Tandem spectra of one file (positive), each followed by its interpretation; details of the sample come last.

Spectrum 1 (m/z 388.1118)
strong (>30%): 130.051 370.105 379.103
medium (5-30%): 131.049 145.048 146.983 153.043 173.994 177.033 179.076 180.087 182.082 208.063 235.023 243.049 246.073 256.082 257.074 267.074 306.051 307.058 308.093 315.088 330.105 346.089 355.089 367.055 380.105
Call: Fragments with one fitting formula: 130.051 C5H8NO3+. No confident formula. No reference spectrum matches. Observed at 30 s.

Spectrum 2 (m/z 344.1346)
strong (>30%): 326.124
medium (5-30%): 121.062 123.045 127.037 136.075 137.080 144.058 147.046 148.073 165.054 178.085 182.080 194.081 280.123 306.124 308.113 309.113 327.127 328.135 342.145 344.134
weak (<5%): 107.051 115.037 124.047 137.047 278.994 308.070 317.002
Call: Mass differences fit H2O to 326.124, 2 H2O to 308.113, C6H10O5 to 182.080. [M+H]+ of C15H21NO8; a weak lead is N-Fructosyl tyrosine, O=C(O)C(Cc1ccc(O)cc1)NCC1(O)OC(CO)C(O)C1O or something close to it. Likely class: Carboxylic acids and derivatives. (p = 0.69). Observed at 29 s.
Possible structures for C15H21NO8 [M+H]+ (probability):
- N-(1-deoxy-fructopyranos-1-yl)-tyrosine betaine, O=C(O)C(Cc1ccc(O)cc1)NCC1(O)OCC(O)C(O)C1O, p=0.15
- N-Fructosyl tyrosine, O=C(O)C(Cc1ccc(O)cc1)NCC1(O)OC(CO)C(O)C1O, p=0.11
- O=C(O)C(Cc1ccc(O)cc1)NCC(=O)C(O)C(O)C(O)CO, p=0.03
- not listed, p=0.71

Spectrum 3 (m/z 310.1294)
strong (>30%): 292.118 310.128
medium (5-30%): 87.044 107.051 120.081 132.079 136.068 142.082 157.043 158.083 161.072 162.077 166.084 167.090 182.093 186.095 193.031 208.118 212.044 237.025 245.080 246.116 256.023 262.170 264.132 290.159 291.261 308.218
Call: Mass differences fit H2O to 292.118, C8H13NO5 to 107.051. Best ion formula, uncertain: C15H20NO6+. Observed at 40 s.

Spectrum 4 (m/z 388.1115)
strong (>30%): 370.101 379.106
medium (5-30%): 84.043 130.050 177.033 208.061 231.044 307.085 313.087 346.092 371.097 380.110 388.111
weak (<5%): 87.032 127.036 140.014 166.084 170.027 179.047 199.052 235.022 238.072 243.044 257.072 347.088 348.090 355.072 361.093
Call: Mass differences fit H2O to 370.101. Fragments with one fitting formula: 130.050 C5H8NO3+. No confident formula. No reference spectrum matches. Observed at 39 s.

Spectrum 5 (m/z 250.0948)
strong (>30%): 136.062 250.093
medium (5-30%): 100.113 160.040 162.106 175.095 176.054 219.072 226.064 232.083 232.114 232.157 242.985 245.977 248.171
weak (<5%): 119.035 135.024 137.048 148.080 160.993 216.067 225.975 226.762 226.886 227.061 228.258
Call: Fragments with one fitting formula: 100.113 C6H14N+. No confident formula. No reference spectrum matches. Observed at 44 s.

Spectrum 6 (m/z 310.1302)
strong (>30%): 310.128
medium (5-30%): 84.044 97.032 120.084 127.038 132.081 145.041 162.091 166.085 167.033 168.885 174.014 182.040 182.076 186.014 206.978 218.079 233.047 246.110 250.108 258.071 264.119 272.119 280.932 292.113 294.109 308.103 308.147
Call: Mass differences fit C2H4O2 to 250.108. The ion is C15H20NO6+. This scan alone may not settle the call. Observed at 41 s.

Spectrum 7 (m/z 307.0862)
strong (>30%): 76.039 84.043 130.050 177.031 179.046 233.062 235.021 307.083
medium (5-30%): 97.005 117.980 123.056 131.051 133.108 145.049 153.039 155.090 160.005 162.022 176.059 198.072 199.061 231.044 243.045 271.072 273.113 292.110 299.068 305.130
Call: Fragments with one fitting formula: 76.039 C2H6NO2+. No confident formula. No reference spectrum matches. Observed at 27 s.

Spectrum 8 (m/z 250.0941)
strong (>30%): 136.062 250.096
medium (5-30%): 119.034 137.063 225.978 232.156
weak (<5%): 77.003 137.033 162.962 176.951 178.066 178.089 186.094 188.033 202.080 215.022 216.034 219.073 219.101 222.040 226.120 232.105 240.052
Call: Best ion formula, uncertain: C10H12N5O3+. Another ion of the same compound would help confirm this. (p = 0.75). Observed at 47 s.

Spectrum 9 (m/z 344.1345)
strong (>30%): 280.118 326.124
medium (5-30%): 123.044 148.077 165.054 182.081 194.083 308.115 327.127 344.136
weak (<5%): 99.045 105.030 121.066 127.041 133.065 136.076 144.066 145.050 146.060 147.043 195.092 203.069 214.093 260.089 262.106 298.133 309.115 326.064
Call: Mass differences fit H2O to 326.124, 2 H2O to 308.115, CH2O2 + H2O to 280.118. Main product ions: 326.124 C15H20NO7+, 280.118 C14H18NO5+. [M+H]+ of C15H21NO8; a weak lead is N-(1-deoxy-fructopyranos-1-yl)-tyrosine betaine, O=C(O)C(Cc1ccc(O)cc1)NCC1(O)OCC(O)C(O)C1O or something close to it. Likely class: Carboxylic acids and derivatives. (p = 0.51). Observed at 34 s.
Possible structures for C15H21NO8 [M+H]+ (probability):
- N-(1-deoxy-fructopyranos-1-yl)-tyrosine betaine, O=C(O)C(Cc1ccc(O)cc1)NCC1(O)OCC(O)C(O)C1O, p=0.24
- N-Fructosyl tyrosine, O=C(O)C(Cc1ccc(O)cc1)NCC1(O)OC(CO)C(O)C1O, p=0.17
- not listed, p=0.59

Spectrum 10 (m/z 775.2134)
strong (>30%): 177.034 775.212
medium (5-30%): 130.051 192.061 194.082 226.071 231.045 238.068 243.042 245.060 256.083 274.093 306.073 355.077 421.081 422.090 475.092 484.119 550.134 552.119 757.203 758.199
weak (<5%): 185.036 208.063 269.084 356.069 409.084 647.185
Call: Mass differences fit H2O to 757.203. Best ion formula, uncertain: C26H43N6O17S2+. (p = 0.59). Observed at 38 s.
Possible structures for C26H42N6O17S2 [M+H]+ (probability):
- NC(CCC(=O)NC(CSSCC(NC(=O)CCC(NCC(=O)C(O)C(O)C(O)CO)C(=O)O)C(=O)NCC(=O)O)C(=O)NCC(=O)O)C(=O)O (in silico), p=0.17
- not listed, p=0.83

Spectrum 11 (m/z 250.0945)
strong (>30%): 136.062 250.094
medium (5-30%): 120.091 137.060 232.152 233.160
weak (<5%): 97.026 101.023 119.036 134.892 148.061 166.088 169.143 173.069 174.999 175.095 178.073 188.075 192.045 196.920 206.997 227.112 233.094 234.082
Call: No confident formula. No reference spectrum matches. Observed at 47 s.

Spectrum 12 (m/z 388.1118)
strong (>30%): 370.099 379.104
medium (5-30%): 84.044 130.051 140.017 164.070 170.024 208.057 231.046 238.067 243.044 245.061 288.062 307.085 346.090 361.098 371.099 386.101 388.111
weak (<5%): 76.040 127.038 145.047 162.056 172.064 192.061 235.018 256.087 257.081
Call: Fragments with one fitting formula: 130.051 C5H8NO3+, 84.044 C4H6NO+. Possible markers: 84.044 (glutamate or glutamine fragment). No confident formula. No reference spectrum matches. Observed at 36 s.

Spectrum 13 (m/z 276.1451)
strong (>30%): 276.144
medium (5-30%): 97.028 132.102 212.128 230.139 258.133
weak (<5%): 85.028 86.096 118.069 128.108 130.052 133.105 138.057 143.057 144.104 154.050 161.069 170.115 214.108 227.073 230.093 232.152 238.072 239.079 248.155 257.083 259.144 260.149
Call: Mass differences fit CH2O2 to 230.139, CH2O2 + H2O to 212.128, C5H8O4 to 144.104. Ion C12H22NO6+, likely [M+H]+ of C12H21NO6; structure open. (p = 0.74). Observed at 28 s.

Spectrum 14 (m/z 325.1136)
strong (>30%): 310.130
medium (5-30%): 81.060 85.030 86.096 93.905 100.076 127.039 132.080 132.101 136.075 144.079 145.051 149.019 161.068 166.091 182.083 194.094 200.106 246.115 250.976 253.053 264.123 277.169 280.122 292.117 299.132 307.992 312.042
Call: Mass differences fit C6H12O6 to 145.051. Fragments with one fitting formula: 86.096 C5H12N+, 85.030 C4H5O2+. Possible markers: 86.096 (leucine or isoleucine immonium). No confident formula. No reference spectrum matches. Observed at 33 s.

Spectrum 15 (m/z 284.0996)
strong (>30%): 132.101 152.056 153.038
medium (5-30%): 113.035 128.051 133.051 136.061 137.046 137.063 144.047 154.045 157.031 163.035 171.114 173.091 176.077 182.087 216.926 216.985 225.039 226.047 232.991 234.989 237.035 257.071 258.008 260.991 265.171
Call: Mass differences fit C5H8O4 to 152.056. Assigned ions: 163.035 C4H7N2O5+, 152.056 C4H10NO5+. Ion C10H14N5O5+, likely [M+H]+ of C10H13N5O5; structure open. Likely class: Purine nucleosides. (p = 0.86). Observed at 34 s.
Possible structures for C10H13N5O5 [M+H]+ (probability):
- Guanosine, Nc1nc2c(ncn2C2OC(CO)C(O)C2O)c(=O)[nH]1, p=0.10
- Nc1nc2c(ncn2CC2OC(O)C(O)C2O)c(=O)[nH]1, p=0.06
- Nc1c2ncn(C3OC(CO)C(O)C3O)c2nc[n+]1[O-], p=0.04
- not listed, p=0.80

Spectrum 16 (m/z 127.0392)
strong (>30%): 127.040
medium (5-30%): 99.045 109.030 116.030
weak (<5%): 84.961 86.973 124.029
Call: Mass differences fit CO to 99.045. The ion is C6H7O3+. Observed at 46 s.

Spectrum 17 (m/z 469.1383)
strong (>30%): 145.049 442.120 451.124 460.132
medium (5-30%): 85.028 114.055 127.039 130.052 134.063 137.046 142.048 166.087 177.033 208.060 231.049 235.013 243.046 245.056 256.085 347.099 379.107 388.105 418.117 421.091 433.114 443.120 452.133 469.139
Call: Fragments with one fitting formula: 114.055 C5H8NO2+. No confident formula. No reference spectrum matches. Observed at 41 s.

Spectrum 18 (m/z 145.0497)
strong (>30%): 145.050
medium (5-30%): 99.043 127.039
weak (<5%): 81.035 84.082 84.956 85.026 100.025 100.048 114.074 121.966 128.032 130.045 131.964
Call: Mass differences fit H2O to 127.039. The ion is C6H9O4+. This scan alone may not settle the call. Observed at 28 s.

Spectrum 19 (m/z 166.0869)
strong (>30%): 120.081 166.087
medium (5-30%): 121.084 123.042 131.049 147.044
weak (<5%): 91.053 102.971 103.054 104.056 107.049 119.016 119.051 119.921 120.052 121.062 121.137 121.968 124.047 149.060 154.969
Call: Mass differences fit CH2O2 to 120.081. Ion C9H12NO2+, likely [M+H]+ of C9H11NO2; structure open. This scan alone may not settle the call. (p = 0.73). Observed at 32 s.
Possible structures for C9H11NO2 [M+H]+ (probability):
- Phenylalanine, NC(Cc1ccccc1)C(=O)O, p=0.47
- not listed, p=0.53

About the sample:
Sample origin: Mus musculus
Instrument: Bruker impact HD (Q-TOF)
Sample metadata: material: maternal liver; time: embryonic day 17.5
Study: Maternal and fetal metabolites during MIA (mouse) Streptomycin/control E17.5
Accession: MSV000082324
